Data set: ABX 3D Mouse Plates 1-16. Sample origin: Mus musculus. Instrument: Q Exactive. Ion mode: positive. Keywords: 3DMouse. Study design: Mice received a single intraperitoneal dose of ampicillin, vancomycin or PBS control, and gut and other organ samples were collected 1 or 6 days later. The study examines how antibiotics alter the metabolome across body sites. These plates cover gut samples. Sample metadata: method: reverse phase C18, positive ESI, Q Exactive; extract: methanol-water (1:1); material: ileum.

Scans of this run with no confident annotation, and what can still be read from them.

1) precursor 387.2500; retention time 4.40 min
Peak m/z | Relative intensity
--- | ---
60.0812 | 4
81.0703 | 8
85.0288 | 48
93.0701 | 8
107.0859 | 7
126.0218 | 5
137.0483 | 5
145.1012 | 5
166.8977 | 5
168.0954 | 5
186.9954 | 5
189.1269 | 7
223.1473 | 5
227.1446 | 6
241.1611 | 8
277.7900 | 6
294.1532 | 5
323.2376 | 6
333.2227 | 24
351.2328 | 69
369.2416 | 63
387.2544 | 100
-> By mass alone: 145.1012 C11H13+, 107.0859 C8H11+, 93.0701 C7H9+, 85.0288 C4H5O2+, 81.0703 C6H9+, 60.0812 C3H10N+.

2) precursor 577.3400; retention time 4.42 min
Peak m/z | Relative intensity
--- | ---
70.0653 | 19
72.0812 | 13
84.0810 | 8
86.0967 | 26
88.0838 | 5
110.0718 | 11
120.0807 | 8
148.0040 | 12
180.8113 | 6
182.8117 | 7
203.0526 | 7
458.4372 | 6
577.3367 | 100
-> By mass alone: 120.0807 C8H10N+, 86.0967 C5H12N+, 84.0810 C5H10N+, 72.0812 C4H10N+, 70.0653 C4H8N+.

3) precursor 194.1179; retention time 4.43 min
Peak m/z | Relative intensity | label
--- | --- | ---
58.0657 | 23 | C3H8N+
107.0499 | 2 | 
133.1016 | 3 | 
135.0443 | 71 | C8H7O2+ (C3H9N lost)
136.0475 | 2 | 
179.0857 | 6 | 
194.1183 | 100 | C11H16NO2+ (precursor)
-> Tentatively (4-carboxyphenyl)methyl-trimethylazanium, C[N+](C)(C)Cc1ccc(C(=O)O)cc1 (C11H16NO2, [M]+). Confidence 0.57.
Possible structures for C11H16NO2 [M]+ (probability): (4-carboxyphenyl)methyl-trimethylazanium, C[N+](C)(C)Cc1ccc(C(=O)O)cc1 (0.57); (3-carboxyphenyl)methyl-trimethylazanium, C[N+](C)(C)Cc1cccc(C(=O)O)c1 (0.06); not listed (0.37)

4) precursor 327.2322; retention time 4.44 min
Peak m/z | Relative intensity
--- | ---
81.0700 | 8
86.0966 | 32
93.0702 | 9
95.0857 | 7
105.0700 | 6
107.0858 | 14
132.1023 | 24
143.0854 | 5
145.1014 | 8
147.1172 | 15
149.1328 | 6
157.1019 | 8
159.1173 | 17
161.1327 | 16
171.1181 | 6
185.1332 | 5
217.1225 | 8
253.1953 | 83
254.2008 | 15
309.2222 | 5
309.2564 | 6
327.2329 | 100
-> By mass alone: 161.1327 C12H17+, 159.1173 C12H15+, 157.1019 C12H13+, 149.1328 C11H17+, 147.1172 C11H15+, 145.1014 C11H13+, 143.0854 C11H11+, 107.0858 C8H11+, 105.0700 C8H9+, 95.0857 C7H11+, 93.0702 C7H9+, 86.0966 C5H12N+, 81.0700 C6H9+.

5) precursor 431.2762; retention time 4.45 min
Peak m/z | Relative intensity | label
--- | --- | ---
76.0397 | 16 | 
95.0857 | 6 | C7H11+
105.0698 | 5 | C8H9+
107.0859 | 8 | C8H11+
133.1010 | 6 | C10H13+
147.1169 | 5 | C11H15+
158.0815 | 11 | 
159.1173 | 6 | C12H15+
161.1324 | 5 | C12H17+
199.1483 | 8 | C15H19+
209.1334 | 11 | C16H17+
213.1635 | 9 | C16H21+
225.1641 | 6 | C17H21+
227.1435 | 12 | C16H19O+
241.1944 | 5 | 
319.2433 | 12 | 
320.2463 | 7 | 
337.2527 | 20 | C24H33O+ (H7NaO4 lost)
338.2570 | 12 | 
412.2858 | 22 | 
413.2921 | 13 | 
431.2772 | 100 | C24H40NaO5+ (precursor)
-> Tentative composition C24H40NaO5+. Confidence 0.75.

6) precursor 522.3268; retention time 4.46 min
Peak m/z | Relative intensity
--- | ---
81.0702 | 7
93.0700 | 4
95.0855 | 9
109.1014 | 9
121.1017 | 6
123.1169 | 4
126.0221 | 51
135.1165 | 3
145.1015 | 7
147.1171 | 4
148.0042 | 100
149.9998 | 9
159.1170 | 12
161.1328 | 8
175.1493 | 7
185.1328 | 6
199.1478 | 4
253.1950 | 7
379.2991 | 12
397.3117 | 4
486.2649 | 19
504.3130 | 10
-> Tentative composition C29H48NO5S+. A better scan would help confirm this.

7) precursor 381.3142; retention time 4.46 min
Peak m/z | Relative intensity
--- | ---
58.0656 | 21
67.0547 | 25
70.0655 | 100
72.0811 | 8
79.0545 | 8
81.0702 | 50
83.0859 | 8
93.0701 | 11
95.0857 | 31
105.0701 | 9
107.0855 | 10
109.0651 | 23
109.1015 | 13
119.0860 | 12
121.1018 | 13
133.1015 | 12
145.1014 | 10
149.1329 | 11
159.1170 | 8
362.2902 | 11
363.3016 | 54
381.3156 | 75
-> By mass alone: 159.1170 C12H15+, 149.1329 C11H17+, 145.1014 C11H13+, 133.1015 C10H13+, 121.1018 C9H13+, 119.0860 C9H11+, 109.1015 C8H13+, 109.0651 C7H9O+, 107.0855 C8H11+, 105.0701 C8H9+, 95.0857 C7H11+, 93.0701 C7H9+, 83.0859 C6H11+, 81.0702 C6H9+, 79.0545 C6H7+, 72.0811 C4H10N+, 70.0655 C4H8N+, 67.0547 C5H7+, 58.0656 C3H8N+.

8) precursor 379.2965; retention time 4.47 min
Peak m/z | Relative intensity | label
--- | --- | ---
67.0547 | 16 | C5H7+
69.0703 | 8 | C5H9+
72.0812 | 70 | C4H10N+
81.0703 | 18 | C6H9+
95.0857 | 9 | C7H11+
109.1013 | 11 | C8H13+
123.1171 | 10 | C9H15+
147.0807 | 15 | C10H11O+
151.0757 | 10 | C9H11O2+
161.0962 | 8 | C11H13O+
163.0756 | 14 | C10H11O2+
175.0761 | 13 | C11H11O2+
175.1119 | 9 | C12H15O+
227.1801 | 11 | 
245.1909 | 15 | C17H25O+
273.1842 | 14 | 
290.2113 | 11 | C18H28NO2+ (C4H11NO lost)
344.2590 | 50 | C22H34NO2+ (H2O + NH3 lost)
345.2636 | 9 | 
361.2859 | 100 | C22H37N2O2+ (H2O lost)
362.2910 | 11 | 
379.2961 | 31 | C22H39N2O3+ (precursor)
-> C22H39N2O3+; most likely C22H38N2O3 as [M+H]+. No structure assigned. Confidence 0.89.

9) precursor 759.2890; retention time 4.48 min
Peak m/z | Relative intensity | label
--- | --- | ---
70.0656 | 24 | C4H8N+
72.0812 | 22 | C4H10N+
84.0447 | 14 | C4H6NO+
84.0810 | 22 | C5H10N+
86.0967 | 42 | C5H12N+
110.0714 | 16 | C5H8N3+
120.0809 | 19 | C8H10N+
129.1027 | 18 | 
136.0758 | 7 | C8H10NO+
269.1279 | 4 | 
297.1237 | 100 | C17H17N2O3+
298.1274 | 9 | 
299.1387 | 7 | C17H19N2O3+
583.2568 | 47 | C33H35N4O6+
584.2618 | 9 | 
-> Tentative composition C39H43N4O12+. Class: Tetrapyrroles and derivatives. Confidence 0.75.

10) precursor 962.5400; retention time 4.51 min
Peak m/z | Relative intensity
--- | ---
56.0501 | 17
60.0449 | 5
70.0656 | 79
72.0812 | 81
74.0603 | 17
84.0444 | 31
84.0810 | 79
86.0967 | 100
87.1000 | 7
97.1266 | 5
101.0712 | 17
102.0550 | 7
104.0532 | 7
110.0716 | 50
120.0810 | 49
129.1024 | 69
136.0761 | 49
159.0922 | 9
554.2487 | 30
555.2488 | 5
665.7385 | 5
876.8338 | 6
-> By mass alone: 159.0922 C10H11N2+, 136.0761 C8H10NO+, 120.0810 C8H10N+, 110.0716 C5H8N3+, 102.0550 C4H8NO2+, 101.0712 C4H9N2O+, 86.0967 C5H12N+, 84.0810 C5H10N+, 84.0444 C4H6NO+, 74.0603 C3H8NO+, 72.0812 C4H10N+, 70.0656 C4H8N+, 56.0501 C3H6N+.

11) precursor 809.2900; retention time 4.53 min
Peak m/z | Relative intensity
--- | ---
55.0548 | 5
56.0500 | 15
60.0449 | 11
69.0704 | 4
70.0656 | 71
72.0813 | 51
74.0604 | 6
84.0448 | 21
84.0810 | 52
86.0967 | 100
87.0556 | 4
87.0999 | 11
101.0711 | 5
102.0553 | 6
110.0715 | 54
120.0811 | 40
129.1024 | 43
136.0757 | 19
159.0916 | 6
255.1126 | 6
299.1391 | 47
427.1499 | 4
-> By mass alone: 159.0916 C10H11N2+, 136.0757 C8H10NO+, 120.0811 C8H10N+, 110.0715 C5H8N3+, 102.0553 C4H8NO2+, 86.0967 C5H12N+, 84.0810 C5H10N+, 84.0448 C4H6NO+, 74.0604 C3H8NO+, 72.0813 C4H10N+, 70.0656 C4H8N+, 60.0449 C2H6NO+, 56.0500 C3H6N+, 55.0548 C4H7+.

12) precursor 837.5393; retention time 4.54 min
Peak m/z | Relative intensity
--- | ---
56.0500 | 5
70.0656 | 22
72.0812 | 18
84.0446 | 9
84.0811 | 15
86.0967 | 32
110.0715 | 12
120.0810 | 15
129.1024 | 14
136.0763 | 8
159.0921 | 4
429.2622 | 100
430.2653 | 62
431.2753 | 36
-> By mass alone: 136.0763 C8H10NO+, 120.0810 C8H10N+, 110.0715 C5H8N3+, 86.0967 C5H12N+, 84.0811 C5H10N+, 84.0446 C4H6NO+, 72.0812 C4H10N+, 70.0656 C4H8N+.

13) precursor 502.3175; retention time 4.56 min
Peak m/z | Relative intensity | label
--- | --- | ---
72.0811 | 3 | C4H10N+
81.0701 | 3 | C6H9+
86.0967 | 6 | C5H12N+
95.0858 | 5 | C7H11+
104.1073 | 3 | C5H14NO+
107.0287 | 2 | 
107.0859 | 3 | C8H11+
119.0859 | 2 | C9H11+
128.0178 | 4 | 
129.9180 | 2 | 
148.0039 | 46 | 
215.1829 | 3 | 
267.2108 | 4 | C20H27+
413.2665 | 6 | 
438.3020 | 3 | C28H40NO3+ (CH2O2 + H2O lost)
465.2840 | 2 | 
470.3114 | 3 | 
484.3048 | 3 | C29H42NO5+ (H2O lost)
502.3142 | 100 | C29H44NO6+ (precursor)
-> Tentative composition C29H44NO6+. A better scan would help confirm this. Confidence 0.74.
Possible structures (probability): Glu-aMCA, CC(CCC(=O)NC(CCC(=O)O)C(=O)O)C1CCC2C3C(O)C(O)C4CC(O)CCC4(C)C3CCC12C as [M+H-2H2O]+ (in silico) (0.10); 7-oxoglutamylolithochoic acid, CC(CCC(=O)NC(CCC(=O)O)C(=O)O)C1CCC2C3C(=O)CC4CC(O)CCC4(C)C3CCC12C as [M+H-H2O]+ (0.05); not listed (0.85)

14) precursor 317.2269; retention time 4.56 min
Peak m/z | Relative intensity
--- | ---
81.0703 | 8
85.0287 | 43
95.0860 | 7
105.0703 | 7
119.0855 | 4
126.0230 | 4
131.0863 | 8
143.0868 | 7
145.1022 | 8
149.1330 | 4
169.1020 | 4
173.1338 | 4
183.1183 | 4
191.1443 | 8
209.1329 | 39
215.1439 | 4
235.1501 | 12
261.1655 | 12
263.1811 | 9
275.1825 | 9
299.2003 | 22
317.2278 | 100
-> Tentative composition C24H29+. A better scan would help confirm this.

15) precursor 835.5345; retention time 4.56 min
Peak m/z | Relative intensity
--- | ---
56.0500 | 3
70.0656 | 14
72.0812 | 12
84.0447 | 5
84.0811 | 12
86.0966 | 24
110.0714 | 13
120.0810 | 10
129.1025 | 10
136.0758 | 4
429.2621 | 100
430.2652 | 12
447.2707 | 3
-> By mass alone: 120.0810 C8H10N+, 110.0714 C5H8N3+, 86.0966 C5H12N+, 84.0811 C5H10N+, 84.0447 C4H6NO+, 72.0812 C4H10N+, 70.0656 C4H8N+.

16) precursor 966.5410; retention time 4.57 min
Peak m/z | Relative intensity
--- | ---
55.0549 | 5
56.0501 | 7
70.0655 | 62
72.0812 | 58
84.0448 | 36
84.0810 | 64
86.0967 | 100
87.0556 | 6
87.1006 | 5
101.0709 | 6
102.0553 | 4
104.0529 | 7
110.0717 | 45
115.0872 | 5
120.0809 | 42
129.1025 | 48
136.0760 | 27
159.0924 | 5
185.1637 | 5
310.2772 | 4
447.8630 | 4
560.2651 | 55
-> By mass alone: 136.0760 C8H10NO+, 120.0809 C8H10N+, 110.0717 C5H8N3+, 101.0709 C4H9N2O+, 87.0556 C3H7N2O+, 86.0967 C5H12N+, 84.0810 C5H10N+, 84.0448 C4H6NO+, 72.0812 C4H10N+, 70.0655 C4H8N+, 56.0501 C3H6N+.

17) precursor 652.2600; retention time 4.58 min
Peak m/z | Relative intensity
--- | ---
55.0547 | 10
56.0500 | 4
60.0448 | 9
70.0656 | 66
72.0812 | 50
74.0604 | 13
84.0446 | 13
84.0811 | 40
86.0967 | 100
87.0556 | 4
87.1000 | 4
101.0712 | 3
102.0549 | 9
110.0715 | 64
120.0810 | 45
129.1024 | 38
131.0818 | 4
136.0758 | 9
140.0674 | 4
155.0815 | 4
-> By mass alone: 136.0758 C8H10NO+, 120.0810 C8H10N+, 110.0715 C5H8N3+, 102.0549 C4H8NO2+, 86.0967 C5H12N+, 84.0811 C5H10N+, 84.0446 C4H6NO+, 74.0604 C3H8NO+, 72.0812 C4H10N+, 70.0656 C4H8N+, 60.0448 C2H6NO+, 55.0547 C4H7+.

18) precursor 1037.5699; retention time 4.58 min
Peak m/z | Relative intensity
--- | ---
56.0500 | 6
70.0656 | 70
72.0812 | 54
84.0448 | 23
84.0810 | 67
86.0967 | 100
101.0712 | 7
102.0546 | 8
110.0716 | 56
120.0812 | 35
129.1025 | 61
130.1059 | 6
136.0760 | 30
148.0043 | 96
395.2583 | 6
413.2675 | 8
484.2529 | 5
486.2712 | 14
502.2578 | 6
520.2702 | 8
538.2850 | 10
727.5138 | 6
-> By mass alone: 136.0760 C8H10NO+, 120.0812 C8H10N+, 110.0716 C5H8N3+, 102.0546 C4H8NO2+, 101.0712 C4H9N2O+, 86.0967 C5H12N+, 84.0810 C5H10N+, 84.0448 C4H6NO+, 72.0812 C4H10N+, 70.0656 C4H8N+, 56.0500 C3H6N+.

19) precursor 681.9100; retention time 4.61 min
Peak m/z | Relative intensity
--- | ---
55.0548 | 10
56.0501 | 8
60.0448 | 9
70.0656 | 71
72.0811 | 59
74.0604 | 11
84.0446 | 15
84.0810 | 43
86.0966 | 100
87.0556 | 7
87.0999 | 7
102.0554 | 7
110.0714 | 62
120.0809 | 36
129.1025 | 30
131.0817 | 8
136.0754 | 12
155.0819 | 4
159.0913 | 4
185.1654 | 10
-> By mass alone: 131.0817 C5H11N2O2+, 120.0809 C8H10N+, 110.0714 C5H8N3+, 102.0554 C4H8NO2+, 87.0556 C3H7N2O+, 86.0966 C5H12N+, 84.0810 C5H10N+, 84.0446 C4H6NO+, 74.0604 C3H8NO+, 72.0811 C4H10N+, 70.0656 C4H8N+, 60.0448 C2H6NO+, 56.0501 C3H6N+, 55.0548 C4H7+.

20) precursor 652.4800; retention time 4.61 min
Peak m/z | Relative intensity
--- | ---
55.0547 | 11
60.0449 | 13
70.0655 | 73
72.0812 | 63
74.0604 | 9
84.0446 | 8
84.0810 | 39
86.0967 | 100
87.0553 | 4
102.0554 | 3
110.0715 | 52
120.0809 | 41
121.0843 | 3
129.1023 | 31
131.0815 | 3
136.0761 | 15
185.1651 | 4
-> By mass alone: 136.0761 C8H10NO+, 120.0809 C8H10N+, 110.0715 C5H8N3+, 86.0967 C5H12N+, 84.0810 C5H10N+, 84.0446 C4H6NO+, 74.0604 C3H8NO+, 72.0812 C4H10N+, 70.0655 C4H8N+, 60.0449 C2H6NO+, 55.0547 C4H7+. Formula candidates: C38H62N5O4+ (score 0.11, explains 100%).

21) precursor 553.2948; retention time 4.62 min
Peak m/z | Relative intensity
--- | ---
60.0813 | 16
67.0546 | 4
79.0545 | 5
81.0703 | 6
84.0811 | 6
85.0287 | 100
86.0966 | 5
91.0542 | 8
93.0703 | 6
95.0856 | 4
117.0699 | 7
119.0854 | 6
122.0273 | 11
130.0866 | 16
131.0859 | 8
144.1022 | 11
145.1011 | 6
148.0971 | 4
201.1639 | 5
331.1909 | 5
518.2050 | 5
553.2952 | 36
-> By mass alone: 145.1011 C11H13+, 144.1022 C7H14NO2+, 131.0859 C10H11+, 130.0866 C6H12NO2+, 119.0854 C9H11+, 117.0699 C9H9+, 93.0703 C7H9+, 91.0542 C7H7+, 85.0287 C4H5O2+, 84.0811 C5H10N+, 81.0703 C6H9+, 79.0545 C6H7+, 60.0813 C3H10N+. Formula candidates: C28H45N2O7S+ (score 0.42, explains 96%).

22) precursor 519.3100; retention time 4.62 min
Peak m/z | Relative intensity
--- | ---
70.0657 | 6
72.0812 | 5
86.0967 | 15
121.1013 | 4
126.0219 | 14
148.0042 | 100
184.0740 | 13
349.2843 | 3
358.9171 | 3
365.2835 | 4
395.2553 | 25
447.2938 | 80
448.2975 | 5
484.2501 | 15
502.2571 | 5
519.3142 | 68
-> By mass alone: 86.0967 C5H12N+, 70.0657 C4H8N+.
